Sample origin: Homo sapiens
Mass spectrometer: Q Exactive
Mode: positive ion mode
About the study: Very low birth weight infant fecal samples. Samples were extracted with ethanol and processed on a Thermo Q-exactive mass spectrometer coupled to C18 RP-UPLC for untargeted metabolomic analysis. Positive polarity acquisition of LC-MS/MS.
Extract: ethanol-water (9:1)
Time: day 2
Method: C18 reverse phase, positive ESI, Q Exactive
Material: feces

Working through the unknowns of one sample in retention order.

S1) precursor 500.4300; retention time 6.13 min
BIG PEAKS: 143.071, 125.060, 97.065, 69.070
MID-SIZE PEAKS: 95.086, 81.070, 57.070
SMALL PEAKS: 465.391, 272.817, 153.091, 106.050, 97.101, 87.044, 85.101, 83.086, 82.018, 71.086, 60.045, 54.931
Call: Ranked ion formulas (unconfirmed): C29H58NO5+ (score 0.88, explains 88%). Assuming C29H58NO5+: fragments: 153.091 C9H13O2+, 143.071 C7H11O3+, 125.060 C7H9O2+, 97.101 C7H13+, 97.065 C6H9O+, 95.086 C7H11+, 87.044 C4H7O2+, 85.101 C6H13+, 83.086 C6H11+, 81.070 C6H9+, 71.086 C5H11+, 69.070 C5H9+, 57.070 C4H9+. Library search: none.

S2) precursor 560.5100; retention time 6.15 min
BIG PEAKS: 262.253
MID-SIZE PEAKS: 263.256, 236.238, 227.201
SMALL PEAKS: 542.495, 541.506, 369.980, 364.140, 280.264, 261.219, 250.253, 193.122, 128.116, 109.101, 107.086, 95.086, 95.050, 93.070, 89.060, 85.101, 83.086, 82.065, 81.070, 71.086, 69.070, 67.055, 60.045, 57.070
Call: Low-mass fragments fit 109.101 C8H13+, 95.086 C7H11+, 83.086 C6H11+, 81.070 C6H9+, 71.086 C5H11+, 57.070 C4H9+. No formula scored well. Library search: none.

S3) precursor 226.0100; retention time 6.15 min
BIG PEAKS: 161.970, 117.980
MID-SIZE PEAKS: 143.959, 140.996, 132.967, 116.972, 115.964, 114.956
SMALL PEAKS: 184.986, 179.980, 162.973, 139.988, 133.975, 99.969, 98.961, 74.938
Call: Likely inorganic or metal-containing ion. (p = 0.80)

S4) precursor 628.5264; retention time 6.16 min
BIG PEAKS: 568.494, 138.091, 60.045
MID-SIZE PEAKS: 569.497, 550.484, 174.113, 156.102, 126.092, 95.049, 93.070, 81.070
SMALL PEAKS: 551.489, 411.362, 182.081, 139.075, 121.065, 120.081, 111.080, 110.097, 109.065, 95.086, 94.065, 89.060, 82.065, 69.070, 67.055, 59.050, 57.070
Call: Ion formula probably C38H71NNaO4+. Another ion of the same compound would help confirm this. (p = 0.65).
Peak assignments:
m/z 57.070 C4H9+
m/z 59.050 C3H7O+
m/z 60.045 C2H6NO+
m/z 67.055 C5H7+
m/z 69.070 C5H9+
m/z 81.070 C6H9+
m/z 82.065 C5H8N+
m/z 93.070 C7H9+
m/z 94.065 C6H8N+
m/z 95.049 C6H7O+
m/z 95.086 C7H11+
m/z 109.065 C7H9O+
m/z 110.097 C7H12N+
m/z 111.080 C7H11O+
m/z 120.081 C8H10N+
m/z 121.065 C8H9O+
m/z 126.092 C7H12NO+
m/z 138.091 C8H12NO+
m/z 139.075 C8H11O2+
m/z 156.102 C8H14NO2+
m/z 174.113 C8H16NO3+
m/z 182.081 C9H12NO3+
m/z 411.362 C27H48NaO+

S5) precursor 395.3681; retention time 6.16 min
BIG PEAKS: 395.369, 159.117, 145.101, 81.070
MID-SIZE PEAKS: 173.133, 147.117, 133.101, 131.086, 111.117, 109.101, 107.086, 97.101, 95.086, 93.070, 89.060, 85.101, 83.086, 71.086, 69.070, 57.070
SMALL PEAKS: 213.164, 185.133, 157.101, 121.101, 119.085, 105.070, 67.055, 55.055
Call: C29H47+; most likely C29H50O2 as [M+H-2H2O]+. No structure assigned. Class: Steroids and steroid derivatives. (p = 0.86).
Peak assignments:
m/z 55.055 C4H7+
m/z 57.070 C4H9+
m/z 67.055 C5H7+
m/z 69.070 C5H9+
m/z 71.086 C5H11+
m/z 81.070 C6H9+
m/z 83.086 C6H11+
m/z 85.101 C6H13+
m/z 93.070 C7H9+
m/z 95.086 C7H11+
m/z 97.101 C7H13+
m/z 105.070 C8H9+
m/z 107.086 C8H11+
m/z 109.101 C8H13+
m/z 111.117 C8H15+
m/z 119.085 C9H11+
m/z 121.101 C9H13+
m/z 131.086 C10H11+
m/z 133.101 C10H13+
m/z 145.101 C11H13+
m/z 147.117 C11H15+
m/z 157.101 C12H13+
m/z 159.117 C12H15+
m/z 173.133 C13H17+
m/z 185.133 C14H17+
m/z 213.164 C16H21+
m/z 395.369 C29H47+ (precursor)

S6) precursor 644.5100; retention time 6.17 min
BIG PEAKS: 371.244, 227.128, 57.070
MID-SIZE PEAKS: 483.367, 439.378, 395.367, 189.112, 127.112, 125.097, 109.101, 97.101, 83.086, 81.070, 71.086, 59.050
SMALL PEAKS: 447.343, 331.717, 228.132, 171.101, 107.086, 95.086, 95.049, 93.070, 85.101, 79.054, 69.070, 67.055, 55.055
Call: C36H70NO8+; most likely C36H66O8 as [M+NH4]+. No structure assigned. (p = 0.98).
Peak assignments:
m/z 55.055 C4H7+
m/z 57.070 C4H9+
m/z 59.050 C3H7O+
m/z 67.055 C5H7+
m/z 69.070 C5H9+
m/z 71.086 C5H11+
m/z 79.054 C6H7+
m/z 81.070 C6H9+
m/z 83.086 C6H11+
m/z 85.101 C6H13+
m/z 93.070 C7H9+
m/z 95.049 C6H7O+
m/z 95.086 C7H11+
m/z 97.101 C7H13+
m/z 107.086 C8H11+
m/z 109.101 C8H13+
m/z 125.097 C8H13O+
m/z 127.112 C8H15O+
m/z 171.101 C9H15O3+
m/z 189.112 C9H17O4+
m/z 227.128 C12H19O4+
m/z 371.244 C20H35O6+
m/z 439.378 C27H51O4+
m/z 483.367 C28H51O6+

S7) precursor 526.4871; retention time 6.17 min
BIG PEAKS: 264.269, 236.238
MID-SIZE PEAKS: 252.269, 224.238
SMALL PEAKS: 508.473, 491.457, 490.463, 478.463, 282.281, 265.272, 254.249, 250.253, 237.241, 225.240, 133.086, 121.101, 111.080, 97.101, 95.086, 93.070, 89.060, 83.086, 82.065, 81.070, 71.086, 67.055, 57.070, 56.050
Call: Low-mass fragments fit 95.086 C7H11+, 93.070 C7H9+, 89.060 C4H9O2+, 82.065 C5H8N+, 81.070 C6H9+, 71.086 C5H11+, 57.070 C4H9+, 56.050 C3H6N+. No formula scored well. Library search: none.

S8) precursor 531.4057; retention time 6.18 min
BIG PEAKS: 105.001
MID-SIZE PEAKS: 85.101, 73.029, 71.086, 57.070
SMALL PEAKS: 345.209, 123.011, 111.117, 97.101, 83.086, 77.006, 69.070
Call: Likely CCCCCCCCCCCCOC(=O)CCSCCC(=O)OCCCCCCC(O)CCCCC or a close isomer (C30H58O5S, [M+H]+). Class: Carboxylic acids and derivatives. (p = 0.87).
Peak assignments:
m/z 57.070 C4H9+
m/z 69.070 C5H9+
m/z 71.086 C5H11+
m/z 73.029 C3H5O2+
m/z 85.101 C6H13+
m/z 97.101 C7H13+
m/z 105.001 C3H5O2S+
m/z 111.117 C8H15+
m/z 123.011 C3H7O3S+
m/z 345.209 C18H33O4S+
Candidates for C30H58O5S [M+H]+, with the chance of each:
Didodecyl 3,3'-sulphinylbispropionate, CCCCCCCCCCCCOC(=O)CC[S+]([O-])CCC(=O)OCCCCCCCCCCCC: 0.30
CCCCCCCCCCCCOC(=O)CCSCCC(=O)OCCCCCCC(O)CCCCC: 0.05
CCCCCCCCCCCCOC(=O)CCSCC(O)C(=O)OCCCCCCCCCCCC: 0.04
CC(C)CCCCCCCCCOC(=O)CC[S+]([O-])CCC(=O)OCCCCCCCCCC(C)C (in silico): 0.03
CCCCCCCCCCCCOC(=O)CCSCCC(=O)OCCCCCCCCCCCCO (in silico): 0.03
none of these: 0.55

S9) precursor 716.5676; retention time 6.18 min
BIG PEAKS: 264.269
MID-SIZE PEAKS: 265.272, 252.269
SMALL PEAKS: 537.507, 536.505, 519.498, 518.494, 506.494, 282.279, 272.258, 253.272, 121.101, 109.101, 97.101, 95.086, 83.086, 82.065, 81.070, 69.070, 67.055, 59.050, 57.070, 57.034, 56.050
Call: Likely the lipid HexCer 34:1;O3 (C40H77NO9, [M+H]+). (p = 0.73).
Peak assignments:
m/z 59.050 C3H7O+
m/z 81.070 C6H9+
m/z 252.269 C17H34N+
m/z 264.269 C18H34N+
m/z 282.279 C18H36NO+
m/z 518.494 C34H64NO2+
m/z 536.505 C34H66NO3+

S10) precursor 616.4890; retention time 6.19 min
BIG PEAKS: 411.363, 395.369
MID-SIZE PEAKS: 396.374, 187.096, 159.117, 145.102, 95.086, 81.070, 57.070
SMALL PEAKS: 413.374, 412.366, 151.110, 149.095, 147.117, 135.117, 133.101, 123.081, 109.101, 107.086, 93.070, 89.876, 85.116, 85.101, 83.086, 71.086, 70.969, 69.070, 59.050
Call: Low-mass fragments fit 159.117 C12H15+, 147.117 C11H15+, 145.102 C11H13+, 135.117 C10H15+, 133.101 C10H13+, 123.081 C8H11O+, 109.101 C8H13+, 107.086 C8H11+, 95.086 C7H11+, 93.070 C7H9+, 85.101 C6H13+, 83.086 C6H11+, 81.070 C6H9+, 71.086 C5H11+, 69.070 C5H9+, 59.050 C3H7O+, 57.070 C4H9+. No formula scored well. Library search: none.

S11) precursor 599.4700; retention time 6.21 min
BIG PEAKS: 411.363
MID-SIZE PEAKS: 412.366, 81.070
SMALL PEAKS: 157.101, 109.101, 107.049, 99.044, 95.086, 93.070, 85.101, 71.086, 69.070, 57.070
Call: C38H63O5+; most likely C38H62O5 as [M+H]+. No structure assigned. Class: Steroids and steroid derivatives. (p = 0.79).
Peak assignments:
m/z 81.070 C6H9+
m/z 95.086 C7H11+
m/z 411.363 C29H47O+
Candidates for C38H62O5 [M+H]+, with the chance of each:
CCC(CCC(C)C1CCC2C3C(=O)C=C4CC(OC(=O)CCCCCCCC(=O)O)CCC4(C)C3CCC12C)C(C)C (in silico): 0.13
CCCCCCCCCCCCC=CC12C(=O)OC3(C)OC4(C)OC(=O)C(=CC1CCCCCCCCCCCC)C4C32: 0.06
none of these: 0.81

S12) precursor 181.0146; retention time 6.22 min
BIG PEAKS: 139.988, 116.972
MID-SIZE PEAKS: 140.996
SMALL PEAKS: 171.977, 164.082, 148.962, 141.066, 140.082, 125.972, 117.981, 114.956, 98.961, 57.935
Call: Likely inorganic or metal-containing ion. (p = 0.80)

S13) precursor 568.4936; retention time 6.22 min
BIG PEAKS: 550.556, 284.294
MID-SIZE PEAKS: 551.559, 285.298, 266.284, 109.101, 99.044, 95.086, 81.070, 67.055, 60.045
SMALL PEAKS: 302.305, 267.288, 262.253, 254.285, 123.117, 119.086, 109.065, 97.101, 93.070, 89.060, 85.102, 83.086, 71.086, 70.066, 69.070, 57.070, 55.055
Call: Low-mass fragments fit 119.086 C9H11+, 109.101 C8H13+, 97.101 C7H13+, 95.086 C7H11+, 93.070 C7H9+, 89.060 C4H9O2+, 85.102 C6H13+, 83.086 C6H11+, 81.070 C6H9+, 71.086 C5H11+, 70.066 C4H8N+, 69.070 C5H9+, 67.055 C5H7+, 60.045 C2H6NO+, 57.070 C4H9+, 55.055 C4H7+. No formula scored well. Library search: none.

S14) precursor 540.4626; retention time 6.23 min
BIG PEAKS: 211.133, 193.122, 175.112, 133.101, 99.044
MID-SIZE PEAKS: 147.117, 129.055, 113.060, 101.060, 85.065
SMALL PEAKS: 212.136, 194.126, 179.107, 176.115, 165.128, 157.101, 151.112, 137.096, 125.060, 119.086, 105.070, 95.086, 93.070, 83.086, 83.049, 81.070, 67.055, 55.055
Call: Ion formula probably C32H62NO5+. (p = 0.58).
Peak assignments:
m/z 55.055 C4H7+
m/z 67.055 C5H7+
m/z 81.070 C6H9+
m/z 83.049 C5H7O+
m/z 83.086 C6H11+
m/z 85.065 C5H9O+
m/z 93.070 C7H9+
m/z 95.086 C7H11+
m/z 99.044 C5H7O2+
m/z 101.060 C5H9O2+
m/z 105.070 C8H9+
m/z 113.060 C6H9O2+
m/z 119.086 C9H11+
m/z 125.060 C7H9O2+
m/z 129.055 C6H9O3+
m/z 133.101 C10H13+
m/z 137.096 C9H13O+
m/z 147.117 C11H15+
m/z 151.112 C10H15O+
m/z 157.101 C12H13+
m/z 165.128 C11H17O+
m/z 175.112 C12H15O+
m/z 179.107 C11H15O2+
m/z 193.122 C12H17O2+
m/z 211.133 C12H19O3+

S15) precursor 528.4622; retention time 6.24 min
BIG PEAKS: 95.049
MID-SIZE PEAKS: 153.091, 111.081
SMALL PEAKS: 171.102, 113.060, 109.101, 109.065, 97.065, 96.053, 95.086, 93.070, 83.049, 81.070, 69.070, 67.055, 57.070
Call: Ion formula probably C31H62NO5+. Another ion of the same compound would help confirm this. (p = 0.64).
Peak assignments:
m/z 93.070 C7H9+
m/z 95.049 C6H7O+
m/z 95.086 C7H11+
m/z 109.065 C7H9O+
m/z 111.081 C7H11O+
m/z 113.060 C6H9O2+
m/z 153.091 C9H13O2+
